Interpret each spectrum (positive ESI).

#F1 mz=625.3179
83.0861   2 C6H11+
87.0445   3 C4H7O2+
97.1016   6 C7H13+
107.0859   2 C8H11+
125.0962   10 C8H13O+
171.1019   2 C9H15O3+
189.1122   6 C9H17O4+
211.0940   25 C9H16NaO4+
212.0972   3
227.1276   12 C12H19O4+
228.1314   2
437.2141   27 C21H34NaO8+
438.2171   8
625.3185   100 C30H50NaO12+ precursor
Result: Best ion formula, uncertain: C30H50NaO12+. RT 4.9 min.

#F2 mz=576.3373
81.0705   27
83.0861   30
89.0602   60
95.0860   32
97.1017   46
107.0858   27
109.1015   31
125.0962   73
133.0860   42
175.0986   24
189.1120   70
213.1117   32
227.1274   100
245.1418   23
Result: Ranked ion formulas (unconfirmed): C28H50NO11+ (score 0.76, explains 93%). Assuming C28H50NO11+: fragments: 227.1274 C12H19O4+, 213.1117 C11H17O4+, 189.1120 C9H17O4+, 125.0962 C8H13O+, 109.1015 C8H13+, 107.0858 C8H11+, 97.1017 C7H13+, 95.0860 C7H11+, 89.0602 C4H9O2+, 83.0861 C6H11+, 81.0705 C6H9+. RT 4.9 min.

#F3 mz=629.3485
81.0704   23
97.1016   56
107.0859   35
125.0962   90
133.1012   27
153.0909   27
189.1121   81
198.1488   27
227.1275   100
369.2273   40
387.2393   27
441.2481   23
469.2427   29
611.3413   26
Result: Losses from the precursor: H2O to 611.3413. Low-mass fragments fit 125.0962 C8H13O+, 107.0859 C8H11+, 97.1016 C7H13+, 81.0704 C6H9+. RT 4.9 min.

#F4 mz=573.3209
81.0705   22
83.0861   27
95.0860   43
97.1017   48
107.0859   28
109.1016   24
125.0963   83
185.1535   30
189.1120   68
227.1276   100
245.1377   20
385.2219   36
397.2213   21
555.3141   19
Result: Low-mass fragments fit 125.0963 C8H13O+, 109.1016 C8H13+, 107.0859 C8H11+, 97.1017 C7H13+, 95.0860 C7H11+, 83.0861 C6H11+, 81.0705 C6H9+. RT 4.9 min.

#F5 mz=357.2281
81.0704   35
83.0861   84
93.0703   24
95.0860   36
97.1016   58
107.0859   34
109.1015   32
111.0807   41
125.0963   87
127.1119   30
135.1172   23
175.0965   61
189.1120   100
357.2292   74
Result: Ranked ion formulas (unconfirmed): C19H33O6+ (score 0.45, explains 97%). Low-mass fragments fit 135.1172 C10H15+, 127.1119 C8H15O+, 125.0963 C8H13O+, 111.0807 C7H11O+, 109.1015 C8H13+, 107.0859 C8H11+, 97.1016 C7H13+, 95.0860 C7H11+, 93.0703 C7H9+, 83.0861 C6H11+, 81.0704 C6H9+. RT 4.9 min.

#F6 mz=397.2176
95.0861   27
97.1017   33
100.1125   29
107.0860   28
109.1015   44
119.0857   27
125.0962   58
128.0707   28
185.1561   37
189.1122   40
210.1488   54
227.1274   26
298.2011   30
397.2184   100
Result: Low-mass fragments fit 128.0707 C6H10NO2+, 125.0962 C8H13O+, 119.0857 C9H11+, 109.1015 C8H13+, 107.0860 C8H11+, 100.1125 C6H14N+, 97.1017 C7H13+, 95.0861 C7H11+. RT 4.9 min.

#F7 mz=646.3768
83.0861   24 C6H11+
89.0602   29 C4H9O2+
95.0860   23 C7H11+
97.1016   56 C7H13+
107.0858   39 C8H11+
109.1015   22 C8H13+
121.1013   23 C9H13+
125.0962   85 C8H13O+
133.0862   27
133.1012   22
189.1119   73 C9H17O4+
227.1274   100 C12H19O4+
369.2267   31 C20H33O6+
441.2474   23 C23H37O8+
Result: Best ion formula, uncertain: C32H56NO12+. Another ion of the same compound would help confirm this. (p = 0.58). RT 4.9 min.

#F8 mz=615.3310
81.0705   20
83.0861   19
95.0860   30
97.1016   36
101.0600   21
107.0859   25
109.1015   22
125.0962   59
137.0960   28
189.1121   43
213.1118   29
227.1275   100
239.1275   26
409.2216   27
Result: Ranked ion formulas (unconfirmed): C38H47O7+ (score 0.47, explains 96%). Low-mass fragments fit 125.0962 C8H13O+, 109.1015 C8H13+, 107.0859 C8H11+, 101.0600 C5H9O2+, 97.1016 C7H13+, 95.0860 C7H11+, 83.0861 C6H11+, 81.0705 C6H9+. RT 4.9 min.

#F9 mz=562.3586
83.0861   41 C6H11+
89.0602   39 C4H9O2+
95.0859   77 C7H11+
97.1016   57 C7H13+
109.1014   39 C8H13+
125.0962   100 C8H13O+
175.0968   32 C8H15O4+
189.1119   85 C9H17O4+
213.1118   32 C11H17O4+
227.1275   87 C12H19O4+
355.2109   31 C19H31O6+
369.2270   39 C20H33O6+
385.2216   64 C20H33O7+
527.3202   70 C28H47O9+ (loss of H2O + NH3)
Result: Best ion formula, uncertain: C28H52NO10+. RT 4.9 min.

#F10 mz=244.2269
81.0704   21 C6H9+
83.0861   22 C6H11+
85.1017   27 C6H13+
95.0859   40 C7H11+
97.1016   31 C7H13+
107.0861   13 C8H11+
109.1015   27 C8H13+
125.0964   29 C8H13O+
183.1743   17 C12H23O+ (loss of C2H7NO)
189.1118   29
226.2160   27 C14H28NO+ (loss of H2O)
227.2003   81 C14H27O2+ (loss of NH3)
228.2038   16
244.2268   100 C14H30NO2+ precursor
Result: [M+H]+ of C14H29NO2; a weak lead is N-lauroylethanolamine, CCCCCCCCCCCC(=O)NCCO or something close to it. (p = 0.68). RT 5.0 min.

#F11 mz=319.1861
81.0704   21 C6H9+
83.0497   38 C5H7O+
83.0861   18 C6H11+
84.0449   87 C4H6NO+
86.0606   28 C4H8NO+
95.0860   17 C7H11+
107.0859   41 C8H11+
109.1014   14 C8H13+
115.0391   13 C5H7O3+
122.1093   37
123.1171   100 C9H15+
125.0962   69 C8H13O+
140.1197   14
170.1175   30 C9H16NO2+
Result: Ion C14H27N2O6+, likely [M+NH4]+ of C14H23NO6; structure open. Another ion of the same compound would help confirm this. (p = 0.90). RT 5.0 min.

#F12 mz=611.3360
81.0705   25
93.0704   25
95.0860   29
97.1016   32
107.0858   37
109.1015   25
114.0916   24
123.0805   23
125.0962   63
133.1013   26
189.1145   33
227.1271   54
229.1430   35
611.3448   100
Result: Low-mass fragments fit 125.0962 C8H13O+, 114.0916 C6H12NO+, 109.1015 C8H13+, 107.0858 C8H11+, 97.1016 C7H13+, 95.0860 C7H11+, 93.0704 C7H9+, 81.0705 C6H9+. RT 5.0 min.

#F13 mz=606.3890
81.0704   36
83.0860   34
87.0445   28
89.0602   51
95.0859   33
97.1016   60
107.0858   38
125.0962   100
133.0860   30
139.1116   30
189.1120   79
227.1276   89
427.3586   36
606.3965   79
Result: Low-mass fragments fit 125.0962 C8H13O+, 107.0858 C8H11+, 97.1016 C7H13+, 95.0859 C7H11+, 89.0602 C4H9O2+, 87.0445 C4H7O2+, 83.0860 C6H11+, 81.0704 C6H9+. RT 5.0 min.

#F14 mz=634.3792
89.0602   24 C4H9O2+
97.1016   39 C7H13+
107.0859   23 C8H11+
125.0962   64 C8H13O+
139.1117   24 C9H15O+
189.1120   64 C9H17O4+
203.1275   28 C10H19O4+
227.1276   100 C12H19O4+
241.1430   41 C13H21O4+
397.2218   23 C21H33O7+
411.2376   46 C22H35O7+
415.2321   24 C21H35O8+
429.2483   48 C22H37O8+
581.3315   26 C31H49O10+ (loss of 2 H2O + NH3)
Result: Best ion formula, uncertain: C31H56NO12+. RT 5.0 min.

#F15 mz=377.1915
81.0704   34 C6H9+
83.0861   31 C6H11+
84.0450   72
95.0860   31 C7H11+
107.0859   64 C8H11+
109.1015   31 C8H13+
122.1093   33
123.1171   51 C9H15+
125.0962   100 C8H13O+
127.1118   34 C8H15O+
170.1176   32
201.1483   89 C11H21O3+
217.1465   46
343.2485   42
Result: Best ion formula, uncertain: C19H30NaO6+. Another ion of the same compound would help confirm this. (p = 0.68). RT 5.0 min.

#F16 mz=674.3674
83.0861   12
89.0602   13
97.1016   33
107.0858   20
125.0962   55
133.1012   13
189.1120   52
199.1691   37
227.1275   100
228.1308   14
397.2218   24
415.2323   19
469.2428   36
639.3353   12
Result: Low-mass fragments fit 125.0962 C8H13O+, 107.0858 C8H11+, 97.1016 C7H13+, 89.0602 C4H9O2+, 83.0861 C6H11+. RT 5.0 min.

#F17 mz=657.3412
81.0705   16 C6H9+
83.0861   17 C6H11+
95.0860   15 C7H11+
97.1017   44 C7H13+
107.0859   24 C8H11+
109.1015   15 C8H13+
125.0962   65 C8H13O+
133.1012   16
153.0909   16 C9H13O2+
189.1120   56 C9H17O4+
227.1276   100 C12H19O4+
397.2220   30
415.2325   21
469.2429   32
Result: Best ion formula, uncertain: C31H54NaO13+. Another ion of the same compound would help confirm this. (p = 0.53). RT 5.0 min.

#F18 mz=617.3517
81.0705   19 C6H9+
97.1016   45 C7H13+
107.0858   25 C8H11+
121.1012   22 C9H13+
125.0962   70 C8H13O+
139.1118   23 C9H15O+
153.0909   23 C9H13O2+
189.1120   64 C9H17O4+
203.1275   25 C10H19O4+
227.1275   100 C12H19O4+
241.1431   37 C13H21O4+
411.2375   38 C22H35O7+
415.2319   23 C21H35O8+
429.2480   35 C22H37O8+
Result: Best ion formula, uncertain: C31H53O12+. RT 5.0 min.

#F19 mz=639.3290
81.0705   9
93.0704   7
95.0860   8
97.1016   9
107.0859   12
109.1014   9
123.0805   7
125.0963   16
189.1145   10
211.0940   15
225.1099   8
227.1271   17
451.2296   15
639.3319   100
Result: Low-mass fragments fit 125.0963 C8H13O+, 123.0805 C8H11O+, 109.1014 C8H13+, 107.0859 C8H11+, 97.1016 C7H13+, 95.0860 C7H11+, 93.0704 C7H9+, 81.0705 C6H9+. RT 5.0 min.

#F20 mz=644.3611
89.0602   19 C4H9O2+
93.0704   16 C7H9+
95.0860   21 C7H11+
97.1017   25 C7H13+
107.0859   21 C8H11+
109.1015   16 C8H13+
125.0962   40 C8H13O+
163.1117   22 C11H15O+
189.1120   31 C9H17O4+
213.1117   35 C11H17O4+
227.1275   100 C12H19O4+
383.2058   19
439.2318   18 C21H36NaO8+
609.3243   19
Result: Best ion formula, uncertain: C30H55NNaO12+. Another ion of the same compound would help confirm this. (p = 0.63). RT 5.0 min.

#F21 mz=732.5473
81.0704   15 C6H9+
87.0447   13 C4H7O2+
89.0603   19 C4H9O2+
95.0859   14 C7H11+
97.1015   21 C7H13+
107.0859   16 C8H11+
115.0756   18 C6H11O2+
117.0913   100 C6H13O2+
125.0962   34 C8H13O+
175.1329   41 C9H19O3+
189.1120   27 C9H17O4+
227.1275   35 C12H19O4+
233.1740   13 C12H25O4+
369.2275   14 C20H33O6+
Result: [M+NH4]+ of C36H74O13; best candidate, uncertain: PPG (12), CC(O)COC(C)COC(C)COC(C)COC(C)COC(C)COC(C)COC(C)COC(C)COC(C)COC(C)COC(C)CO. Likely class: Organooxygen compounds. (p = 0.66). RT 5.0 min.
Structure candidates for C36H74O13 [M+NH4]+, most likely first: PPG (12), CC(O)COC(C)COC(C)COC(C)COC(C)COC(C)COC(C)COC(C)COC(C)COC(C)COC(C)COC(C)CO (0.66); OCCCOCCCOCCCOCCCOCCCOCCCOCCCOCCCOCCCOCCCOCCCOCCCO (0.05); other (0.29)

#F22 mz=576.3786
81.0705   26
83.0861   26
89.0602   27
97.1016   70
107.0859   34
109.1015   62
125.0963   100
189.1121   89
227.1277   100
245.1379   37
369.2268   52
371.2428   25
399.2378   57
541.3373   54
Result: Low-mass fragments fit 125.0963 C8H13O+, 109.1015 C8H13+, 107.0859 C8H11+, 97.1016 C7H13+, 89.0602 C4H9O2+, 83.0861 C6H11+, 81.0705 C6H9+. RT 5.0 min.

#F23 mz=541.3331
81.0705   8 C6H9+
89.0602   9 C4H9O2+
95.0860   8 C7H11+
97.1016   21 C7H13+
107.0858   11 C8H11+
109.1015   25 C8H13+
125.0962   35 C8H13O+
189.1120   25 C9H17O4+
199.1692   100 C12H23O2+
200.1725   8
227.1274   18 C12H19O4+
369.2269   15
399.2374   12
541.3376   12 C27H50NaO9+ precursor
Result: Best ion formula, uncertain: C27H50NaO9+. The call may need more than this one scan. (p = 0.70). RT 5.0 min.
Structure candidates for C27H50O9 [M+Na]+, most likely first: CCCCCCCCC(CC(=O)O)OC(=O)CC(CCCCCCC)OC1OC(C)C(O)C(O)C1O (in silico) (0.09); CCCCCCCC(CC(=O)OC)OC(=O)CC(CCCCCCC)OC1OC(C)C(O)C(O)C1O (in silico) (0.03); other (0.88)

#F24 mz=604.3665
83.0861   22 C6H11+
89.0603   19 C4H9O2+
97.1016   34 C7H13+
107.0858   16 C8H11+
109.1015   26 C8H13+
115.0756   19 C6H11O2+
125.0962   52 C8H13O+
189.1120   53 C9H17O4+
213.1116   19 C11H17O4+
227.1277   100 C12H19O4+
397.2211   20 C21H33O7+
399.2376   35 C21H35O7+
415.2312   19
569.3322   23 C30H49O10+ (loss of H2O + NH3)
Result: Best ion formula, uncertain: C30H54NO11+. RT 5.0 min.

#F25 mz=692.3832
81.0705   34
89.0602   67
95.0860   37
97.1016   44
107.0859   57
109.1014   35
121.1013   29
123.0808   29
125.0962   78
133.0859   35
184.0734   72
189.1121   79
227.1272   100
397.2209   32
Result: Ranked ion formulas (unconfirmed): C33H58NO14+ (score 0.51, explains 100%). Assuming C33H58NO14+: fragment formulas: 397.2209 C21H33O7+, 227.1272 C12H19O4+, 189.1121 C9H17O4+, 125.0962 C8H13O+, 123.0808 C8H11O+, 121.1013 C9H13+, 109.1014 C8H13+, 107.0859 C8H11+, 97.1016 C7H13+, 95.0860 C7H11+, 89.0602 C4H9O2+, 81.0705 C6H9+. RT 5.0 min.

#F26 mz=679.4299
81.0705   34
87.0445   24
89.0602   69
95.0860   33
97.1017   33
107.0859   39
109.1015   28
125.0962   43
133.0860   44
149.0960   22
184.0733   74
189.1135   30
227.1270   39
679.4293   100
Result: Low-mass fragments fit 125.0962 C8H13O+, 109.1015 C8H13+, 107.0859 C8H11+, 97.1017 C7H13+, 95.0860 C7H11+, 89.0602 C4H9O2+, 87.0445 C4H7O2+, 81.0705 C6H9+. RT 5.0 min.

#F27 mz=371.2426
81.0705   23 C6H9+
83.0861   29 C6H11+
93.0703   47 C7H9+
95.0860   18 C7H11+
97.1016   85 C7H13+
107.0859   27 C8H11+
109.1015   46 C8H13+
125.0962   94 C8H13O+
127.1119   51 C8H15O+
189.1121   64 C9H17O4+
227.1276   23 C12H19O4+
268.2633   100
269.2666   23
371.2423   86 C20H35O6+ precursor
Result: Ion C20H35O6+, likely [M+H]+ of C20H34O6; structure open. (p = 0.82). RT 5.0 min.

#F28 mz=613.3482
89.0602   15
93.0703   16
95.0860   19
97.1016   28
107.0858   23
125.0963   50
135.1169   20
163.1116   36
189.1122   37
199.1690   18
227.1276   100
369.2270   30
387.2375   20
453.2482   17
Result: Ranked ion formulas (unconfirmed): C34H49N2O8+ (score 0.25, explains 96%). Low-mass fragments fit 135.1169 C10H15+, 125.0963 C8H13O+, 107.0858 C8H11+, 97.1016 C7H13+, 95.0860 C7H11+, 93.0703 C7H9+, 89.0602 C4H9O2+. RT 5.0 min.

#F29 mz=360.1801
81.0704   5 C6H9+
88.0398   7
95.0860   9 C7H11+
101.0601   6 C5H9O2+
105.0339   14 C7H5O+
106.0502   54
107.0857   5 C8H11+
109.1015   23 C8H13+
111.0443   6 C6H7O2+
121.1012   6 C9H13+
125.0962   5 C8H13O+
149.0597   100 C9H9O2+
150.0631   16
301.1783   5
Result: Best ion formula, uncertain: C20H26NO5+. This scan alone may not settle the call. (p = 0.71). RT 5.1 min.

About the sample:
Listed for the study as a whole: Homo sapiens, environmental samples
Mass spectrometer: Orbitrap (Q-Exactive)
Preparation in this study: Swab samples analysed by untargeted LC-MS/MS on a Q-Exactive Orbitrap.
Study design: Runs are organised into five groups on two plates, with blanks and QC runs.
Material: swab
MassIVE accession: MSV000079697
